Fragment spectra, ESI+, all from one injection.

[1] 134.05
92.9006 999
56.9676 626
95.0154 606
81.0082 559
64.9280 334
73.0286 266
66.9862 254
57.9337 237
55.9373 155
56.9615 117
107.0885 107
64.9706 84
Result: Likely inorganic or metal-containing ion. This scan alone may not settle the call. (p = 0.78). RT 446 s.

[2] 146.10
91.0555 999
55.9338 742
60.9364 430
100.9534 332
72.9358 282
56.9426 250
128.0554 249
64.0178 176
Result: Likely inorganic or metal-containing ion. (p = 0.80). RT 447 s.

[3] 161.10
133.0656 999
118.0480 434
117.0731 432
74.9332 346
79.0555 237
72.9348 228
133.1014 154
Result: Likely inorganic or metal-containing ion. This scan alone may not settle the call. (p = 0.78). RT 447 s.

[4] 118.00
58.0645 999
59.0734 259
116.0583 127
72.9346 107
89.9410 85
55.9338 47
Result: Likely inorganic or metal-containing ion. This scan alone may not settle the call. (p = 0.78). RT 447 s.

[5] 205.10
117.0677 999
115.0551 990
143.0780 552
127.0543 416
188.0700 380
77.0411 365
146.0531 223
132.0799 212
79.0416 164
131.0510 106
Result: Likely inorganic or metal-containing ion. This scan alone may not settle the call. (p = 0.78) The spectrum may be mixed. RT 447 s.

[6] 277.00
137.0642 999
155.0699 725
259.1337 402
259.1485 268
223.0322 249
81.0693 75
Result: Likely inorganic or metal-containing ion. This scan alone may not settle the call. (p = 0.78). RT 447 s.

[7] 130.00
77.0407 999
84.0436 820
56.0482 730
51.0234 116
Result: Likely inorganic or metal-containing ion. This scan alone may not settle the call. (p = 0.77). RT 447 s.

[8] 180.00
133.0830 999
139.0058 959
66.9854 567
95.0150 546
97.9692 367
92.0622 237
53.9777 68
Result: Probably not a sample metabolite as such: calcium adduct ion, CaC6H8N2S+. (p = 0.60). RT 447 s.

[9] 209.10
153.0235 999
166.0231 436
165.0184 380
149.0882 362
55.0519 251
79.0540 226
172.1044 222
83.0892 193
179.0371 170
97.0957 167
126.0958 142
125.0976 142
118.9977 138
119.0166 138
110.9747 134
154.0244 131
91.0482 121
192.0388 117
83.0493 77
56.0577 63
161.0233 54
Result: Likely inorganic or metal-containing ion. This scan alone may not settle the call. (p = 0.78). RT 448 s.

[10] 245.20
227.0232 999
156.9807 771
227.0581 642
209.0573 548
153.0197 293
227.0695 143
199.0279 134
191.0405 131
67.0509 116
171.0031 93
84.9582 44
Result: Likely inorganic or metal-containing ion. This scan alone may not settle the call. (p = 0.78). RT 448 s.

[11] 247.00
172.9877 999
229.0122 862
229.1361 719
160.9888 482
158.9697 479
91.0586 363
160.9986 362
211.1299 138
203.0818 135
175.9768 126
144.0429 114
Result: Likely inorganic or metal-containing ion. This scan alone may not settle the call. (p = 0.78). RT 448 s.

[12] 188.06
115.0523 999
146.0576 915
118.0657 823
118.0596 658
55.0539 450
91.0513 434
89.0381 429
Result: Likely inorganic or metal-containing ion. This scan alone may not settle the call. (p = 0.78). RT 448 s.

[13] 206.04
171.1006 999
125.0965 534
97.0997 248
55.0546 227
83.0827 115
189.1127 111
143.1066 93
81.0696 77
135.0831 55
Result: Likely inorganic or metal-containing ion. This scan alone may not settle the call. (p = 0.78). RT 449 s.

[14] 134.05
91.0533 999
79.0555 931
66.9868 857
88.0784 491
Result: Likely inorganic or metal-containing ion. This scan alone may not settle the call. (p = 0.78). RT 449 s.

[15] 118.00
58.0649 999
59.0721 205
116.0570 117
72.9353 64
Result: Likely inorganic or metal-containing ion. This scan alone may not settle the call. (p = 0.78). RT 450 s.

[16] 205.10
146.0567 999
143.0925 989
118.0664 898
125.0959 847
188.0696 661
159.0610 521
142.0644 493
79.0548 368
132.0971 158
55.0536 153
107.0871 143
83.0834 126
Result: Likely inorganic or metal-containing ion. This scan alone may not settle the call. (p = 0.78). RT 450 s.

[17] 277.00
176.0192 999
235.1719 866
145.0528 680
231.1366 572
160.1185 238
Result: Likely inorganic or metal-containing ion. This scan alone may not settle the call. (p = 0.78). RT 450 s.

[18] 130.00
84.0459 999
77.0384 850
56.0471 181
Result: Likely inorganic or metal-containing ion. This scan alone may not settle the call. (p = 0.78). RT 450 s.

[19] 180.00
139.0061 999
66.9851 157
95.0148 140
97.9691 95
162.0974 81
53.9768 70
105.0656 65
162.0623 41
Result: Probably not a sample metabolite as such: calcium adduct ion, CaC6H8N2S+. (p = 0.56). RT 450 s.

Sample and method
Organism: Mus musculus
Instrument: ABI Sciex 5600 TripleTOF
Genotype: wild type
Material: serum
Treatment: none (chow diet)
Sample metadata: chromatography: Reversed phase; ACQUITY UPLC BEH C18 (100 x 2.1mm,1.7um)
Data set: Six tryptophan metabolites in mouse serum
